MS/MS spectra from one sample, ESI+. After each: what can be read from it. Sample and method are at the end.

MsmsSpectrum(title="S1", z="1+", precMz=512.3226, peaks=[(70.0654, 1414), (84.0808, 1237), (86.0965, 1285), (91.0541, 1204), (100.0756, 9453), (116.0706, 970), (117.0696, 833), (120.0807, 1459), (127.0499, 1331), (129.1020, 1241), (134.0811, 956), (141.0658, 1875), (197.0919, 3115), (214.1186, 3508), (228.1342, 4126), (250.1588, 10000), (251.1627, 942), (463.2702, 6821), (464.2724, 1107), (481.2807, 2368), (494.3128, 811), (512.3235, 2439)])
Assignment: Mass differences fit CH5N to 481.2807. Fragments with one fitting formula: 141.0658 C6H9N2O2+, 127.0499 C5H7N2O2+, 120.0807 C8H10N+, 100.0756 C5H10NO+, 91.0541 C7H7+, 86.0965 C5H12N+, 84.0808 C5H10N+, 70.0654 C4H8N+. Candidate ion formulas, none certain: C28H42N5O4+, score 0.23. tR 2.7 min.

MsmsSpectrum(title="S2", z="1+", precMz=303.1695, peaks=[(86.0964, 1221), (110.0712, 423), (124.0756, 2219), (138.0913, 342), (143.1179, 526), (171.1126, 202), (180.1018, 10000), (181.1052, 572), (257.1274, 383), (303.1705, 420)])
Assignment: Best ion formula, uncertain: C17H23N2O3+. tR 2.7 min.

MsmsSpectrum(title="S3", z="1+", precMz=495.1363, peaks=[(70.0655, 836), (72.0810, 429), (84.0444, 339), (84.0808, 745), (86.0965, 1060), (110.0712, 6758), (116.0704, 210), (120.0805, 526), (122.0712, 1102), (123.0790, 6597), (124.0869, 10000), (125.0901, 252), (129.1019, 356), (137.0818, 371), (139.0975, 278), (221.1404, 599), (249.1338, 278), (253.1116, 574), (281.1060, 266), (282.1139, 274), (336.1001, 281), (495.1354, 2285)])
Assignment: Fragments with one fitting formula: 124.0869 C6H10N3+, 122.0712 C6H8N3+, 120.0805 C8H10N+, 110.0712 C5H8N3+, 86.0965 C5H12N+, 84.0808 C5H10N+, 70.0655 C4H8N+. tR 2.7 min.

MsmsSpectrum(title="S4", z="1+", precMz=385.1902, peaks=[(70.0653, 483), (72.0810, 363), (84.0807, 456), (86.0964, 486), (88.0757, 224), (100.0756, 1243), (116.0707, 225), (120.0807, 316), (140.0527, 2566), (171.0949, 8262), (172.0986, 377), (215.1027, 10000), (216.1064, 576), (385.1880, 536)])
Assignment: [M+H]+ of C17H28N4O4S, probably CC(C)c1nc(CN(C)C(=O)NC(CCN2CCOCC2)C(=O)O)cs1. Class: Carboxylic acids and derivatives. tR 2.7 min.
Chance of each structure for C17H28N4O4S [M+H]+: CC(C)c1nc(CN(C)C(=O)NC(CCN2CCOCC2)C(=O)O)cs1 73%; not listed 27%

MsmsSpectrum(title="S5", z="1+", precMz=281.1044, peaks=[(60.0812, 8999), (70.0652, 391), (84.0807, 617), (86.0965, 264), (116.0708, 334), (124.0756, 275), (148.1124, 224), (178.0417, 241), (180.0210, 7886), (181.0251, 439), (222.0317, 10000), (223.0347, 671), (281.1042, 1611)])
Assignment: Mass differences fit C3H9N to 222.0317. Ion C14H18ClN2O2+, likely [M]+ of C14H18ClN2O2; structure open. tR 2.8 min.
Chance of each structure for C14H18ClN2O2 [M]+: C[N+](C)(C)C(Cc1c[nH]c2ccc(Cl)cc12)C(=O)O (in silico) 7%; C[N+](C)(C)C(Cc1c[nH]c2c(Cl)cccc12)C(=O)O (in silico) 5%; not listed 88%

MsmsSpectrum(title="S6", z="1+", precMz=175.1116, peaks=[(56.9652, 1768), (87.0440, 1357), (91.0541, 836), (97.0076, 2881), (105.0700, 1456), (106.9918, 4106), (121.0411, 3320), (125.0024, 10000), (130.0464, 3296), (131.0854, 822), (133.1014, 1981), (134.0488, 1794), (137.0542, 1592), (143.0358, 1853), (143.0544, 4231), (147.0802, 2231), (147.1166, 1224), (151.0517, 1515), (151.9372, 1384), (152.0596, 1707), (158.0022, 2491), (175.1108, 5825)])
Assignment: Mass differences fit CO to 147.1166, C2H4 to 147.0802, C2H2O to 133.1014. Ion formula C12H15O+; adduct and structure open. Another ion of the same compound would help confirm this. Some main peaks are unassigned, so the spectrum may be mixed. tR 2.8 min.

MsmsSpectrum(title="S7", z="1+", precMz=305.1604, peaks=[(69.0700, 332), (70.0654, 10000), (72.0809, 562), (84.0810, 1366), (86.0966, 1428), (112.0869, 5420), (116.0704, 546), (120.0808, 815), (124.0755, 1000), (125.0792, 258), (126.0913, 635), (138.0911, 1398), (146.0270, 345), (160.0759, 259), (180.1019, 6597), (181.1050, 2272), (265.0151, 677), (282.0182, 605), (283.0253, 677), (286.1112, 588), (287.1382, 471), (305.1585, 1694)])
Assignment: Fragments with one fitting formula: 126.0913 C7H12NO+, 124.0755 C7H10NO+, 120.0808 C8H10N+, 112.0869 C5H10N3+, 86.0966 C5H12N+, 84.0810 C5H10N+, 72.0809 C4H10N+, 70.0654 C4H8N+. Candidate ion formulas, none certain: C15H21N4O3+, score 0.31. tR 2.8 min.

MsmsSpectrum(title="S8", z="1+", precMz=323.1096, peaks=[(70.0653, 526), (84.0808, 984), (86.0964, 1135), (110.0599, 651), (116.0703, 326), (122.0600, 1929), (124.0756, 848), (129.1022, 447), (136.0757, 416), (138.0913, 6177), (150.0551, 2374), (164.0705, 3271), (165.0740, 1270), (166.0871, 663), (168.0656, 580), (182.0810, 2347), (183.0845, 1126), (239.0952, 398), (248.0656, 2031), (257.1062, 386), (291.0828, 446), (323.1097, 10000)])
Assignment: Fragments with one fitting formula: 138.0913 C8H12NO+, 129.1022 C6H13N2O+, 124.0756 C7H10NO+, 122.0600 C7H8NO+, 110.0599 C6H8NO+, 86.0964 C5H12N+, 84.0808 C5H10N+, 70.0653 C4H8N+. Candidate ion formulas, none certain: C12H15N6O5+, score 0.37. tR 2.8 min.

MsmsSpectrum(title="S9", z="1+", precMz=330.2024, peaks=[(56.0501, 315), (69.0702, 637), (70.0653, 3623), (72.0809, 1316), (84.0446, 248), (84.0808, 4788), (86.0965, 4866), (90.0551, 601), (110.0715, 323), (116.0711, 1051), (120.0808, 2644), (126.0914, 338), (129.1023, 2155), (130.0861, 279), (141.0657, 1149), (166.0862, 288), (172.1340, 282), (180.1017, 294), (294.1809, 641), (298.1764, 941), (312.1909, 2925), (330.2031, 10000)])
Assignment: Mass differences fit CH4O to 298.1764, 2 H2O to 294.1809. Ion formula C15H28N3O5+; adduct and structure open. This scan alone may not settle the call. tR 2.8 min.

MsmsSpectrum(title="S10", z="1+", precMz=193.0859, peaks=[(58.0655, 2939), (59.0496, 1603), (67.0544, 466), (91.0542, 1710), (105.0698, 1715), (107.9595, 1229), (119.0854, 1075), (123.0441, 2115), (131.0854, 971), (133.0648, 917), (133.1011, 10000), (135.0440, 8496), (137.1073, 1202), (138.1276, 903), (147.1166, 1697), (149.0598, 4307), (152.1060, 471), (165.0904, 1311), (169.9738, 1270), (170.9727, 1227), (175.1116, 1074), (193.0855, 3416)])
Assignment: Mass differences fit CO to 165.0904, C2H2O3 to 119.0854. Best ion formula, uncertain: C11H13O3+. Another ion of the same compound would help confirm this. tR 2.8 min.

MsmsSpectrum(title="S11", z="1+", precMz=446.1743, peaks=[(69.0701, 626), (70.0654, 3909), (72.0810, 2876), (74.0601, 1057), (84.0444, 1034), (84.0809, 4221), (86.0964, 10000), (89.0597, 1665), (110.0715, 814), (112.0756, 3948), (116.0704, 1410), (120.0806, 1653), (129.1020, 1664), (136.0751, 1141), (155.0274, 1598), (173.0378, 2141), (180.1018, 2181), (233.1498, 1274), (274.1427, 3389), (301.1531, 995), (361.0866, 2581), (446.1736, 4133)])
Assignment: Fragments with one fitting formula: 120.0806 C8H10N+, 116.0704 C5H10NO2+, 112.0756 C6H10NO+, 89.0597 C4H9O2+, 86.0964 C5H12N+, 84.0809 C5H10N+, 72.0810 C4H10N+, 70.0654 C4H8N+. Candidate ion formulas, none certain: C22H28N3O5S+, score 0.62. Top candidate: [M+H]+ of C22H27N3O5S. tR 2.8 min.

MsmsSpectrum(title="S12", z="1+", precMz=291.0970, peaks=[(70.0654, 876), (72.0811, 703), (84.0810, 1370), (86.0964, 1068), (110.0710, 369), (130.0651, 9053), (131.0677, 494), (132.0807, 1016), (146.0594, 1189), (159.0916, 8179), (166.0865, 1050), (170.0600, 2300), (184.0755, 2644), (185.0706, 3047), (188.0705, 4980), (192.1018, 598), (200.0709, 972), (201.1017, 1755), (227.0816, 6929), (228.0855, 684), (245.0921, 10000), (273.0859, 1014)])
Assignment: Mass differences fit H2O to 273.0859, CH2O2 to 245.0921, CH2O2 + H2O to 227.0816. Tentatively Malonyltryptophan, O=C(O)CC(=O)NC(Cc1c[nH]c2ccccc12)C(=O)O (C14H14N2O5, [M+H]+). Class: Carboxylic acids and derivatives. tR 2.9 min.
Chance of each structure for C14H14N2O5 [M+H]+: Malonyltryptophan, O=C(O)CC(=O)NC(Cc1c[nH]c2ccccc12)C(=O)O 67%; not listed 33%

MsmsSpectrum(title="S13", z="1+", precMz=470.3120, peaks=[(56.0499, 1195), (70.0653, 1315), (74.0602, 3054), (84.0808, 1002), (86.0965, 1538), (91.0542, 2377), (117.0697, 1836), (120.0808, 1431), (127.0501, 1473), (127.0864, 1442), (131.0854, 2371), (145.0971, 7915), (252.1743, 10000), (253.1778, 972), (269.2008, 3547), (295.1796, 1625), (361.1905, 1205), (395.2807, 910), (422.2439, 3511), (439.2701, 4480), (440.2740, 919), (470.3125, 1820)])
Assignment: Mass differences fit CH5N to 439.2701. Fragments with one fitting formula: 145.0971 C6H13N2O2+, 131.0854 C10H11+, 127.0864 C6H11N2O+, 127.0501 C5H7N2O2+, 117.0697 C9H9+, 91.0542 C7H7+, 86.0965 C5H12N+, 74.0602 C3H8NO+. tR 2.9 min.

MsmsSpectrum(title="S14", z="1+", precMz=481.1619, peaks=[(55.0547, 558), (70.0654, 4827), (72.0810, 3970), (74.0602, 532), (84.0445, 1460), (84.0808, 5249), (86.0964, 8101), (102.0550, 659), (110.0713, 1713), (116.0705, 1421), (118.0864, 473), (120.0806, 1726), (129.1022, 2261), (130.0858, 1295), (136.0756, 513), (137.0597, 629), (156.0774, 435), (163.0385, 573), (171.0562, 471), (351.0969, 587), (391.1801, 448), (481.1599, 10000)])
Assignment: Fragments with one fitting formula: 129.1022 C6H13N2O+, 120.0806 C8H10N+, 110.0713 C5H8N3+, 86.0964 C5H12N+, 84.0808 C5H10N+, 84.0445 C4H6NO+, 72.0810 C4H10N+, 70.0654 C4H8N+. tR 2.9 min.

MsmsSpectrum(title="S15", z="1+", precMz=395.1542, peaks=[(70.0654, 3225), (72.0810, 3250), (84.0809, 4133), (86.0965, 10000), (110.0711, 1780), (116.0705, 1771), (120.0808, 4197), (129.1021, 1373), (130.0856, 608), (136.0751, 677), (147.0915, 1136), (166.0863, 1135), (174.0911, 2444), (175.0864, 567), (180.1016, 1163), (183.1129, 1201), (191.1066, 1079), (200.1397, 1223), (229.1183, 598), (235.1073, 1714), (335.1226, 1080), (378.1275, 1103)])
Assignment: Mass differences fit NH3 to 378.1275. Best ion formula, uncertain: C17H23N4O7+. This scan alone may not settle the call. tR 2.9 min.

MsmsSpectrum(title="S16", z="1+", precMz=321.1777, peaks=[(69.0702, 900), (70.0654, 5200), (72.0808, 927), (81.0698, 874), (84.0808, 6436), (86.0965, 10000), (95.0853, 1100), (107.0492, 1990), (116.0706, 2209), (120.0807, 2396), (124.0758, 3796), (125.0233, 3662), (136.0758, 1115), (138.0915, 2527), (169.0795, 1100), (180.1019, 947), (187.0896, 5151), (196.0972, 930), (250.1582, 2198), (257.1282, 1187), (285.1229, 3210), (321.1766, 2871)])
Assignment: Fragments with one fitting formula: 138.0915 C8H12NO+, 125.0233 C6H5O3+, 124.0758 C7H10NO+, 120.0807 C8H10N+, 116.0706 C5H10NO2+, 86.0965 C5H12N+, 84.0808 C5H10N+, 70.0654 C4H8N+. tR 3.0 min.

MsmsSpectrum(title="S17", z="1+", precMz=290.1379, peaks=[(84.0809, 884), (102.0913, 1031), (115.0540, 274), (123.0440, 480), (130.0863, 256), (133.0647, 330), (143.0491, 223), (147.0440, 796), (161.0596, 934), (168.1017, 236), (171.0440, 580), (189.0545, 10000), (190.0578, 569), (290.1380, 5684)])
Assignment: Tentatively O=C(C=CC=Cc1ccc(O)c(O)c1)N1CCC(O)CC1 (C16H19NO4, [M+H]+). tR 3.0 min.
Chance of each structure for C16H19NO4 [M+H]+: O=C(C=CC=Cc1ccc(O)c(O)c1)N1CCC(O)CC1 70%; not listed 30%

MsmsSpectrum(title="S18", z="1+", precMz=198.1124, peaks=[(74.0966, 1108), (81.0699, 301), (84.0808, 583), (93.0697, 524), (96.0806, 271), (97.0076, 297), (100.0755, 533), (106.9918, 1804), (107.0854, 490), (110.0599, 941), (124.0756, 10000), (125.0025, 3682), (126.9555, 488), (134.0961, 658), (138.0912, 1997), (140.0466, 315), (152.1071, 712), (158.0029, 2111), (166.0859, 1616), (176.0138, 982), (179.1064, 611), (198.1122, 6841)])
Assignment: Mass differences fit CH4O to 166.0859, C2H4O2 to 138.0912. Best ion formula, uncertain: C10H16NO3+. tR 3.0 min.

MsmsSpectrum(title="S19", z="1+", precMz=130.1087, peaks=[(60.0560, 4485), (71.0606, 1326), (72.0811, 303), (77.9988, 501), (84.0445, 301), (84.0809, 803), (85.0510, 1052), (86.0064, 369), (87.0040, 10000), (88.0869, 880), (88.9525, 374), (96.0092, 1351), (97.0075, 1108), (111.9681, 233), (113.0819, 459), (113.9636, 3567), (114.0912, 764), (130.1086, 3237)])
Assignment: Mass differences fit C2H7N to 85.0510. Ion C4H12N5+, likely [M+H]+ of C4H11N5; structure open. Some main peaks are unassigned, so the spectrum may be mixed. tR 3.0 min.

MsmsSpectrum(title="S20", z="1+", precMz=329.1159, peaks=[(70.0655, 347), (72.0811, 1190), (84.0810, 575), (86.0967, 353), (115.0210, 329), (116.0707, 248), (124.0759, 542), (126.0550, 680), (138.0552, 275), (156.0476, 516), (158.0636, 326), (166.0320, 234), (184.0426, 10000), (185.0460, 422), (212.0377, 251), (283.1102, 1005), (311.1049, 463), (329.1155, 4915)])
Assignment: Mass differences fit CH2O2 to 283.1102. Best ion formula, uncertain: C14H21N2O5S+. tR 3.1 min.

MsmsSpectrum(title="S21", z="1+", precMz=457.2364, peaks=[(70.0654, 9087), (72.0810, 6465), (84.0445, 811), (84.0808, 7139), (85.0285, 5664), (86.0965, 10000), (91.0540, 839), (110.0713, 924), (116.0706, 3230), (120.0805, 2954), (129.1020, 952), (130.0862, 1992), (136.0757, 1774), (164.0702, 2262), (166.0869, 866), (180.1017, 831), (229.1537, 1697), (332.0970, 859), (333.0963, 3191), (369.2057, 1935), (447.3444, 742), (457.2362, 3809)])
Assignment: Fragments with one fitting formula: 130.0862 C6H12NO2+, 120.0805 C8H10N+, 116.0706 C5H10NO2+, 86.0965 C5H12N+, 85.0285 C4H5O2+, 84.0808 C5H10N+, 72.0810 C4H10N+, 70.0654 C4H8N+. Candidate ion formulas, none certain: C22H37N2O6S+, score 0.51. tR 3.1 min.

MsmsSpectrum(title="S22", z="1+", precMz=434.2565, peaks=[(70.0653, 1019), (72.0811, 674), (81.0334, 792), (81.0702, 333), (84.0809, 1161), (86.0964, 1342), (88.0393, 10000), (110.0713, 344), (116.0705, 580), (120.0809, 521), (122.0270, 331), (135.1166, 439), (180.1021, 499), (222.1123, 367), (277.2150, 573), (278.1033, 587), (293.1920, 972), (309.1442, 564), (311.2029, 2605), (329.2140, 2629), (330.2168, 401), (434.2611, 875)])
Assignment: Fragments with one fitting formula: 120.0809 C8H10N+, 116.0705 C5H10NO2+, 88.0393 C3H6NO2+, 86.0964 C5H12N+, 84.0809 C5H10N+, 81.0334 C5H5O+, 72.0811 C4H10N+, 70.0653 C4H8N+. Candidate ion formulas, none certain: C21H40NO6S+, score 0.49. tR 3.1 min.

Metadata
Organism or sample type: Homo sapiens
MS platform: Q Exactive
Method: C18 RP UHPLC positive, Q Exactive
Material: stool
Treatment: stored dry (no buffer)
Study: Neurogerm Core buffer-stored samples.
Tags: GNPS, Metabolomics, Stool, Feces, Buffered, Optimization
